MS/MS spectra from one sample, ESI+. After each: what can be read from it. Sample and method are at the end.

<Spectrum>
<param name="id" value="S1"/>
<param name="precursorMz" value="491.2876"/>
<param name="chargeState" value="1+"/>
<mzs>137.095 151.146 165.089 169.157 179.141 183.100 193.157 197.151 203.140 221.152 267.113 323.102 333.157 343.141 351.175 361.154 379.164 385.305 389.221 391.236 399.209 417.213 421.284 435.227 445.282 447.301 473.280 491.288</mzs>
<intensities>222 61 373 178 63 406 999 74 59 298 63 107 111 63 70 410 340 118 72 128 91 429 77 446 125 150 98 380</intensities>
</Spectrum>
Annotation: Losses from the precursor: CH2O2 to 445.282, C4H8 to 435.227. By mass alone: 169.157 C11H21O+, 137.095 C9H13O+. No confident formula. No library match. Retention 1159 s.

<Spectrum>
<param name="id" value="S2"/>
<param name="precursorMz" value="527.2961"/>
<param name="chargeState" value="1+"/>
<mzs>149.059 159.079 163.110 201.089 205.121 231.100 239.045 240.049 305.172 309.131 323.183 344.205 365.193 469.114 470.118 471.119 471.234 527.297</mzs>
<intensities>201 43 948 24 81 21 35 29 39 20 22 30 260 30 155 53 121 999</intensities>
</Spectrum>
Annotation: Ion C31H43O7+, likely [M+H]+ of C31H42O7; structure open. Confidence 0.85. Retention 1164 s.
Candidates, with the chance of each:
17% CC(C)(C)c1cc(CCC(=O)OCC2(COC(=O)CCc3ccc(O)c(C(C)(C)C)c3)COC2)ccc1O as [M+H]+ (in silico)
10% CC(C)(C)c1cc(CCC(=O)OCC(CO)(CO)COC(=O)CCc2ccc(O)c(C(C)(C)C)c2)ccc1O as [M+H-H2O]+
73% something else
Peak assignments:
527.297: precursor
471.234: C27H35O7+ loss of C4H8
365.193: C20H29O6+
305.172: C18H25O4+
205.121: C13H17O2+
163.110: C11H15O+
159.079: C11H11O+
149.059: C9H9O2+

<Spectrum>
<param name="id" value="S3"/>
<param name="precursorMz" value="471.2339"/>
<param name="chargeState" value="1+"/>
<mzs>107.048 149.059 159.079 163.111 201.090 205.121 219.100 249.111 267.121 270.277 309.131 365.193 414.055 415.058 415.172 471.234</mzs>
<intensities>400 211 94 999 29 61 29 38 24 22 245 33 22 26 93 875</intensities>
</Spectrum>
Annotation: Ion C27H35O7+, likely [M+H]+ of C27H34O7; structure open. Confidence 0.76. Retention 1167 s.
Candidates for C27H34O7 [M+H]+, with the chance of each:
17% CC(C)(C)c1cc(CCC(=O)OCC2(COC(=O)CCc3ccc(O)cc3)COC2)ccc1O (in silico)
83% something else
Peak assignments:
471.234: precursor
415.172: C23H27O7+ loss of C4H8
309.131: C16H21O6+
205.121: C13H17O2+
163.111: C11H15O+
159.079: C11H11O+
149.059: C9H9O2+
107.048: C7H7O+

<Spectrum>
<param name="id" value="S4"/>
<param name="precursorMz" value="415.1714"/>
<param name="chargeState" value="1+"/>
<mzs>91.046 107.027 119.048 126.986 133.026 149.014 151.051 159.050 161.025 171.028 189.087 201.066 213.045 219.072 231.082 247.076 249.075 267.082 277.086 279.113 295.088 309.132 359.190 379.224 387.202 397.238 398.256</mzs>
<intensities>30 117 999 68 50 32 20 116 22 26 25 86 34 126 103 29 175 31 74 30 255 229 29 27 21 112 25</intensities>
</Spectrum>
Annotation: Tentative composition C23H27O7+. Confidence 0.55. Retention 1171 s.
Peak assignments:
309.132: C16H21O6+
133.026: C8H5O2+
126.986: CH3O7+
119.048: C8H7O+

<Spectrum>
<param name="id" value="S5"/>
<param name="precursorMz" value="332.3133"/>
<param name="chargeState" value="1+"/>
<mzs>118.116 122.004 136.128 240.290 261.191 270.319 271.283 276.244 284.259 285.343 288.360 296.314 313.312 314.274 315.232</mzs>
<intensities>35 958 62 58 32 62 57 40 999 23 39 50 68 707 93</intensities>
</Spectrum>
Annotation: Tentative composition C19H42NO3+. This scan alone may not settle the call. Retention 1176 s.

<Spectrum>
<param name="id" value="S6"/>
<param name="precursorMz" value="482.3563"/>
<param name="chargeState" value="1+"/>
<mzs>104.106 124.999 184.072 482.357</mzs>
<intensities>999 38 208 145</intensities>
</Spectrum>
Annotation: Probably LPC O-16:0, C24H52NO6P, as [M+H]+. Confidence 0.84. Retention 1178 s.
Peak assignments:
482.357: precursor
184.072: C5H15NO4P+
104.106: C5H14NO+

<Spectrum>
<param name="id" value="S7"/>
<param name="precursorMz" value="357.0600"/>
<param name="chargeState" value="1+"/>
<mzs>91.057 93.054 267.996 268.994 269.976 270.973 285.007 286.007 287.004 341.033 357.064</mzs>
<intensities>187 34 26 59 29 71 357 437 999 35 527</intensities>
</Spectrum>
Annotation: Likely inorganic or metal-containing ion. This scan alone may not settle the call. Confidence 0.68. Retention 1186 s.

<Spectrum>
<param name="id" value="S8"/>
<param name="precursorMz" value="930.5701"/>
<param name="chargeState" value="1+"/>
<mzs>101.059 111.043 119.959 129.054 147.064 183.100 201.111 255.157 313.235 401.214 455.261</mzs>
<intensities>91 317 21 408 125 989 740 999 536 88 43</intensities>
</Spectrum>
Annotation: By mass alone: 129.054 C6H9O3+, 111.043 C6H7O2+, 101.059 C5H9O2+. No confident formula. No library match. Retention 1209 s.

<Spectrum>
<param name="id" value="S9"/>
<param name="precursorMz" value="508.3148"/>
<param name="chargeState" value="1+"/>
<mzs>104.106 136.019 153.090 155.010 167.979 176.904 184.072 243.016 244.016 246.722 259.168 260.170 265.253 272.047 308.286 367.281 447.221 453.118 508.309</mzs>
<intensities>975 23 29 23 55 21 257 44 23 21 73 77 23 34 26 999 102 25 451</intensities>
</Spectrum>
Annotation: Tentative composition C28H47NO5P+. Another ion of the same compound would help confirm this. Confidence 0.77. Retention 1220 s.
Peak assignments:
508.309: precursor
259.168: C17H23O2+
184.072: C5H15NO4P+

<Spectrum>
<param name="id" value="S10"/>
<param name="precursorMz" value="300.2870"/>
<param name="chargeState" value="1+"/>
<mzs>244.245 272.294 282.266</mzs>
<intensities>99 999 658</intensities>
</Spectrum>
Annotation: The ion is C18H38NO2+. Retention 1230 s.

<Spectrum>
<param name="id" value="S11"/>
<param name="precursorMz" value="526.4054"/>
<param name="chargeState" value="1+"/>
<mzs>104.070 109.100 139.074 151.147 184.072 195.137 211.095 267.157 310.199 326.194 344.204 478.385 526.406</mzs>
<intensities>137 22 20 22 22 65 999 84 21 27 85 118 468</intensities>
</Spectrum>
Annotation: Tentative composition C30H56NO6+. This scan alone may not settle the call. Confidence 0.74. Retention 1235 s.
Peak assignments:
526.406: precursor
478.385: C29H52NO4+ loss of CH4O2
344.204: C17H30NO6+
267.157: C15H23O4+
211.095: C11H15O4+
195.137: C12H19O2+
104.070: C4H10NO2+

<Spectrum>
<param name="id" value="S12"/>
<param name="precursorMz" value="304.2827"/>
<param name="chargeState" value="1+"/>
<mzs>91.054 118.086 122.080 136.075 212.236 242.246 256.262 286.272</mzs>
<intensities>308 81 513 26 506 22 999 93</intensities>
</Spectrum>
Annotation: Formula candidates: C17H38NO3+, score 0.82. Top candidate: [M+H]+ of C17H37NO3. Under C17H38NO3+: fragments: 286.272 C17H36NO2+, 256.262 C16H34NO+, 212.236 C14H30N+, 122.080 C4H12NO3+, 118.086 C5H12NO2+, 91.054 C7H7+. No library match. Retention 1238 s.

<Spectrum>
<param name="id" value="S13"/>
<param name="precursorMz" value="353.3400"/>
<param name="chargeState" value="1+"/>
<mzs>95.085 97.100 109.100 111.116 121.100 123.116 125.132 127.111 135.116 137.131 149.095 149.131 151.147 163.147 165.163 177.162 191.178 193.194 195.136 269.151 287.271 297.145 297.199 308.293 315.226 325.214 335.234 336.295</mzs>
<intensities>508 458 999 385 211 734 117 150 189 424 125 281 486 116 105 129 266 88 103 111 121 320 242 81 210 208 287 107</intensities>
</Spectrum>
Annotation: Ion C23H45O2+, likely [M+H]+ of C23H44O2; structure open. Confidence 0.88. Retention 1252 s.
Peak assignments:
287.271: C21H35+ loss of C2H10O2
193.194: C14H25+
191.178: C14H23+
177.162: C13H21+
165.163: C12H21+
163.147: C12H19+
151.147: C11H19+
149.131: C11H17+
137.131: C10H17+
135.116: C10H15+
127.111: C8H15O+
125.132: C9H17+
123.116: C9H15+
121.100: C9H13+
111.116: C8H15+
109.100: C8H13+
97.100: C7H13+
95.085: C7H11+

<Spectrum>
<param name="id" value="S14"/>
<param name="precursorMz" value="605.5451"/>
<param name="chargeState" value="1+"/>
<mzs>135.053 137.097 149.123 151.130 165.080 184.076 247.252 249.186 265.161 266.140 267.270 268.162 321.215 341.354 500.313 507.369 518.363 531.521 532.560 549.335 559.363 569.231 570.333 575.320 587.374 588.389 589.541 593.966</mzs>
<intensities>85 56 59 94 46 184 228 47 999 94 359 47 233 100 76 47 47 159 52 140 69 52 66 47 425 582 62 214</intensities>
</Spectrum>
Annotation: The ion is C39H73O4+. This scan alone may not settle the call. Retention 1255 s.

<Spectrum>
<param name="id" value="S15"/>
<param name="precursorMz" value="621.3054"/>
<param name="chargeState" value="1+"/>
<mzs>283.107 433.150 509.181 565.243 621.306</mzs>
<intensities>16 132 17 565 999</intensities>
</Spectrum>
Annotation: Losses from the precursor: C4H8 to 565.243. Formula candidates: C33H51O7P2+, score 0.41. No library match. Retention 1258 s.

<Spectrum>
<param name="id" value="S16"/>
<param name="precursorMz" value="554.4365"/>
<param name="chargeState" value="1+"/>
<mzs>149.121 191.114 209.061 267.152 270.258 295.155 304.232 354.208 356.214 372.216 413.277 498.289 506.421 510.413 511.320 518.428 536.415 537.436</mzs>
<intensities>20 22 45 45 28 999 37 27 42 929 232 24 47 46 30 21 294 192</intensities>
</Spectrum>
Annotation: The ion is C32H60NO6+. This scan alone may not settle the call. Retention 1262 s.

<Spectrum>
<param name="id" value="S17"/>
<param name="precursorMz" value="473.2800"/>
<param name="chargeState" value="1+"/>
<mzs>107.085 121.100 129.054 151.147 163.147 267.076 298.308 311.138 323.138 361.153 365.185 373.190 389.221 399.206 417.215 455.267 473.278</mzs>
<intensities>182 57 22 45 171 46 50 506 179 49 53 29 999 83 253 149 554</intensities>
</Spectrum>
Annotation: By mass alone: 163.147 C12H19+, 121.100 C9H13+, 107.085 C8H11+. No confident formula. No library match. Retention 1264 s.

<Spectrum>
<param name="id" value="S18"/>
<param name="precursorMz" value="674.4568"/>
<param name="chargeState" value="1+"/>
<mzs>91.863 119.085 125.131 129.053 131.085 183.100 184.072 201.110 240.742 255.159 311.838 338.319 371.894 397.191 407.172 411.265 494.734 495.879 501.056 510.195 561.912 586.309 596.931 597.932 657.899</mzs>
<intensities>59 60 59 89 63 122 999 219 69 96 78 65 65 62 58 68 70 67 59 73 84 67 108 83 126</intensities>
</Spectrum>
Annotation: By mass alone: 131.085 C10H11+, 129.053 C6H9O3+. Formula candidates: C39H64NO8+, score 0.22. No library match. Retention 1273 s.

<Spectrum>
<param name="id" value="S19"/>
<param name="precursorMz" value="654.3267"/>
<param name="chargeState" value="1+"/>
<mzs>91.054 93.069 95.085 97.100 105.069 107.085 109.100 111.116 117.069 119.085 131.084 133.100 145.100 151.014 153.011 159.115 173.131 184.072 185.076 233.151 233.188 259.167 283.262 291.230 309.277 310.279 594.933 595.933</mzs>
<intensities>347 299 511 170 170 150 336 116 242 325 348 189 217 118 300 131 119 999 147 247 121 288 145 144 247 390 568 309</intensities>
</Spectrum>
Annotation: By mass alone: 173.131 C13H17+, 159.115 C12H15+, 145.100 C11H13+, 133.100 C10H13+, 131.084 C10H11+, 119.085 C9H11+, 117.069 C9H9+, 111.116 C8H15+, 109.100 C8H13+, 107.085 C8H11+, 105.069 C8H9+, 97.100 C7H13+, 95.085 C7H11+, 93.069 C7H9+, 91.054 C7H7+. Possible markers: 91.054 (benzyl or tropylium). No confident formula. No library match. Retention 1278 s.

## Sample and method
Sample origin: Homo sapiens
MS platform: LTQ Orbitrap Velos
Study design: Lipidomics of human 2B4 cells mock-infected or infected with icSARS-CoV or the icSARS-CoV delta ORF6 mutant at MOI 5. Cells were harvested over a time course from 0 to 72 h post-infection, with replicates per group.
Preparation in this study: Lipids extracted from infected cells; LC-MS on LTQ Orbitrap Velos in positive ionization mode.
Treatment: icSARS-CoV infection
Time: 36 h post-infection
Dose: MOI 5
Strain: 2B4
Material: cells
Method: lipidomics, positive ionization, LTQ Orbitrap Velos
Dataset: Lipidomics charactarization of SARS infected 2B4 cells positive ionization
Tags: proteomics
